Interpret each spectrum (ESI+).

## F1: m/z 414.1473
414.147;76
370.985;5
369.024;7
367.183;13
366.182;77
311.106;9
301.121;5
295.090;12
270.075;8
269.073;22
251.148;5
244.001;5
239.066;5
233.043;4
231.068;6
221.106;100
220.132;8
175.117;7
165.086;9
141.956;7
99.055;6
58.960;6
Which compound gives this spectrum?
C21H24N3O4S+; most likely C21H23N3O4S as [M+H]+. No structure assigned. Class: Benzothiazepines.
Ranked candidates for C21H23N3O4S [M+H]+: O=C(O)COCCN1CCN(C2=Nc3ccccc3S(=O)c3ccccc32)CC1 (in silico): 19% | not listed: 81%
Fragment ions: 99.055: C4H7N2O+ | 165.086: C5H13N2O4+ | 220.132: C13H18NO2+ | 221.106: C15H13N2+ | 231.068: C10H15O4S+ | 269.073: C15H13N2OS+ | 295.090: C17H15N2OS+ | 311.106: C14H19N2O4S+ | 366.182: C21H24N3O3+ loss of OS | 414.147: precursor

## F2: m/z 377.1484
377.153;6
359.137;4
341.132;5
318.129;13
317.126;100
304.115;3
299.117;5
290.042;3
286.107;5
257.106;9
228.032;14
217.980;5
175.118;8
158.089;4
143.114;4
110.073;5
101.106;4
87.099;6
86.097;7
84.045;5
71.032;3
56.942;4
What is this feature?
Best ion formula, uncertain: C22H21N2O4+.
Fragment ions: 84.045: C4H6NO+ | 86.097: C5H12N+ | 257.106: C18H13N2+ | 286.107: C16H16NO4+ loss of C6H5N | 299.117: C20H15N2O+ loss of C2H6O3 | 317.126: C20H17N2O2+ loss of C2H4O2 | 377.153: precursor

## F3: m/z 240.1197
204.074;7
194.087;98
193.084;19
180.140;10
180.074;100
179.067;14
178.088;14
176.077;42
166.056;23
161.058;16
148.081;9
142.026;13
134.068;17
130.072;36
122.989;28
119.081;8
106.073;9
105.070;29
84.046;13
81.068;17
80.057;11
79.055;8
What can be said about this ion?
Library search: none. Formula: undetermined.

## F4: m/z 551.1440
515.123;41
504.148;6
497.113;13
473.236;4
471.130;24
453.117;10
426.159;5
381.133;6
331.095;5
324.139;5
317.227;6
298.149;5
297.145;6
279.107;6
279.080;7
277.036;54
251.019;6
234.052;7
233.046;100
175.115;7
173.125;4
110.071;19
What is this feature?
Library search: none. Formula: undetermined. Neutral losses: 2 H2O to 515.123, 3 H2O to 497.113.

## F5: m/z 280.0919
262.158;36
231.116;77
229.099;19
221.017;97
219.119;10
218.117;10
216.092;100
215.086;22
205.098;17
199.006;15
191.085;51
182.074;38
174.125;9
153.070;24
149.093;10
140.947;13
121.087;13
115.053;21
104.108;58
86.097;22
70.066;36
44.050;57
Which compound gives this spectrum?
Composition C8H20NNaO6P+; not identified further. A better scan would help confirm this.

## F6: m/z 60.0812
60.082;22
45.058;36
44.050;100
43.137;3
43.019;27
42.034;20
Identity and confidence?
Composition C3H10N+; not identified further. May be an in-source fragment.
Fragment ions: 44.050: C2H6N+ loss of CH4 | 60.082: precursor

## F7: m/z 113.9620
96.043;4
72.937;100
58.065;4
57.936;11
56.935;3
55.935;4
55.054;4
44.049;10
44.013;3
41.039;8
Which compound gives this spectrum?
Likely inorganic or metal-containing ion.

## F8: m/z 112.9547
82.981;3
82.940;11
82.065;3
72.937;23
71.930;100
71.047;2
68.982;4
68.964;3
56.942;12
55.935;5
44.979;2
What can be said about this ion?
Likely inorganic or metal-containing ion.

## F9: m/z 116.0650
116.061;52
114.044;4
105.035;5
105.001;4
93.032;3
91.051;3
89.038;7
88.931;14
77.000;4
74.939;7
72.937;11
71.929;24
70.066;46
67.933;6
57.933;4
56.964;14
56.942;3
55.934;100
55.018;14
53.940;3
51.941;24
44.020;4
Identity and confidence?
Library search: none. Formula: undetermined.

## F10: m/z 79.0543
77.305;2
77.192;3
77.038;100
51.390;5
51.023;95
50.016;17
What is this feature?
Best ion formula, uncertain: C6H7+.
Fragment ions: 51.023: C4H3+ loss of C2H4

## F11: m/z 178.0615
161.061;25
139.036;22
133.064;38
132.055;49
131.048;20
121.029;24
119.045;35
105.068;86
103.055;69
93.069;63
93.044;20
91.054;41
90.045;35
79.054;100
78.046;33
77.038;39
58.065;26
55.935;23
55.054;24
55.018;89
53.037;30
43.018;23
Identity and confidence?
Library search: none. Formula: undetermined. Neutral losses: CH2O2 to 132.055. By mass alone: 103.055 C8H7+, 79.054 C6H7+, 58.065 C3H8N+, 55.054 C4H7+, 55.018 C3H3O+, 43.018 C2H3O+.

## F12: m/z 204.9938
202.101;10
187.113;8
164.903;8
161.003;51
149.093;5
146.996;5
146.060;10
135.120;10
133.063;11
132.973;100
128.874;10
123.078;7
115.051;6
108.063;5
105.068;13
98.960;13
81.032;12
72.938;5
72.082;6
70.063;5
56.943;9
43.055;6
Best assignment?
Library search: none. Formula: undetermined. Neutral losses: CO2 to 161.003.

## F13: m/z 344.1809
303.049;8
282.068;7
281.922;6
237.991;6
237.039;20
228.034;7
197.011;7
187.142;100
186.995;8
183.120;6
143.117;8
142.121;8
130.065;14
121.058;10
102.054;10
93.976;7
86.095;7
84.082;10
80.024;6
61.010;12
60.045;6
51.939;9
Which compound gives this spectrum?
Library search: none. Formula: undetermined. By mass alone: 130.065 C9H8N+, 102.054 C4H8NO2+, 86.095 C5H12N+, 60.045 C2H6NO+.

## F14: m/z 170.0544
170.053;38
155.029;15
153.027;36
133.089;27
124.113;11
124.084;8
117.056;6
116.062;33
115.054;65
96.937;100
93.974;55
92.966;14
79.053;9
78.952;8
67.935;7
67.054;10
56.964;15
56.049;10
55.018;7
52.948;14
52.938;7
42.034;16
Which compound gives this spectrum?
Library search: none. Formula: undetermined. Neutral losses: NH3 to 153.027. By mass alone: 56.049 C3H6N+, 55.018 C3H3O+, 42.034 C2H4N+.

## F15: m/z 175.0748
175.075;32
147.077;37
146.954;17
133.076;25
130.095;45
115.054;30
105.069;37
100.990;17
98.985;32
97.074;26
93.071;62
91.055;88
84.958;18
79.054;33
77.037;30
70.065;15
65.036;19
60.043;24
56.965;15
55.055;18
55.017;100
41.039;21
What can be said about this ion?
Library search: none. Formula: undetermined. Neutral losses: C2H4O2 to 115.054. By mass alone: 115.054 C9H7+, 91.055 C7H7+, 79.054 C6H7+, 70.065 C4H8N+, 55.055 C4H7+, 55.017 C3H3O+, 41.039 C3H5+.

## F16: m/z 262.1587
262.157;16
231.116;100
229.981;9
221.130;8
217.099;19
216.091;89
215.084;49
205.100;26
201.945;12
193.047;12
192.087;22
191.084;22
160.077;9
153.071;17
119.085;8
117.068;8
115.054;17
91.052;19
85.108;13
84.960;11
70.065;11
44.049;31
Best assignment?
[M+H]+ of C19H19N; a weak lead is Norcyclobenzaprine, CNCCC=C1c2ccccc2C=Cc2ccccc21 or something close to it. Class: Dibenzocycloheptenes.
Ranked candidates for C19H19N [M+H]+: Norcyclobenzaprine, CNCCC=C1c2ccccc2C=Cc2ccccc21: 45% | CNCCC=C1C=c2ccccc2=Cc2ccccc21: 10% | CNCC=CC12CC(c3ccccc31)c1ccccc12: 6% | not listed: 39%
Fragment ions: 44.049: C2H6N+ | 70.065: C4H8N+ | 115.054: C9H7+ | 117.068: C9H9+ | 119.085: C9H11+ | 153.071: C12H9+ | 191.084: C15H11+ loss of C4H9N | 205.100: C16H13+ loss of C3H7N | 231.116: C18H15+ loss of CH5N | 262.157: precursor

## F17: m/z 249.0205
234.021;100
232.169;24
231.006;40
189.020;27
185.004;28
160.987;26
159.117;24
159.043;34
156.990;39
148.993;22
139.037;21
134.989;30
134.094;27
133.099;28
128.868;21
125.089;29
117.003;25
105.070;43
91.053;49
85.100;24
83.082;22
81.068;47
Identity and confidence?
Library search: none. Formula: undetermined. Neutral losses: CH2O2 + H2O to 185.004.

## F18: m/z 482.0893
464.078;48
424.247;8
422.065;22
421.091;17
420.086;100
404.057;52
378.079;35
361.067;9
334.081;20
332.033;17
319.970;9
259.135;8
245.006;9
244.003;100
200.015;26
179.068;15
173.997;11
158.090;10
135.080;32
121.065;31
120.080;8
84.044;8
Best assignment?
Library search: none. Tentative formulas, best first: C16H24N3O10S2+ (score 0.14, explains 97%). Neutral losses: H2O to 464.078. By mass alone: 84.044 C4H6NO+.

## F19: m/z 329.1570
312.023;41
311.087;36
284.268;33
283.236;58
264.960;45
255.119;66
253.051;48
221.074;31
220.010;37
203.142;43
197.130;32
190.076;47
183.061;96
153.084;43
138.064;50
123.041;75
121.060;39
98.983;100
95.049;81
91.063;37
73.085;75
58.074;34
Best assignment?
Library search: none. Formula: undetermined.

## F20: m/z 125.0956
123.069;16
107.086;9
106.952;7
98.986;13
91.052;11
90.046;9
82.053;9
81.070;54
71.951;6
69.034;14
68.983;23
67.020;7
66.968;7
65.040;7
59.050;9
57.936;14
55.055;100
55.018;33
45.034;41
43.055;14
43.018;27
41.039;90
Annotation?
C8H13O+; most likely C8H12O as [M+H]+. No structure assigned.
Fragment ions: 41.039: C3H5+ loss of C5H8O | 43.018: C2H3O+ loss of C6H10 | 43.055: C3H7+ loss of C5H6O | 45.034: C2H5O+ loss of C6H8 | 55.018: C3H3O+ loss of C5H10 | 55.055: C4H7+ loss of C4H6O | 59.050: C3H7O+ loss of C5H6 | 69.034: C4H5O+ loss of C4H8 | 81.070: C6H9+ loss of C2H4O | 107.086: C8H11+ loss of H2O

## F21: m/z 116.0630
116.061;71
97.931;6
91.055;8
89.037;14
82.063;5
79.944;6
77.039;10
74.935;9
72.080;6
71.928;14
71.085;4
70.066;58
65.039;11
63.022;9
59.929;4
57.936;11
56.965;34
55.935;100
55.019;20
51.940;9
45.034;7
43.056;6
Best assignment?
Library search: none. Formula: undetermined. By mass alone: 77.039 C6H5+.

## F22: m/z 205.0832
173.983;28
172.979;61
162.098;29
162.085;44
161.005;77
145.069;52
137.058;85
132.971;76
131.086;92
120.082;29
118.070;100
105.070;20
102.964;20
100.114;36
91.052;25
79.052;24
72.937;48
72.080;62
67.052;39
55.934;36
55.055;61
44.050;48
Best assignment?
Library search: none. Formula: undetermined. By mass alone: 105.070 C8H9+, 72.080 C4H10N+, 55.055 C4H7+, 44.050 C2H6N+.

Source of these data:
Sample origin: Homo sapiens
Acquired on: 6545 Q-TOF LC/MS
Title: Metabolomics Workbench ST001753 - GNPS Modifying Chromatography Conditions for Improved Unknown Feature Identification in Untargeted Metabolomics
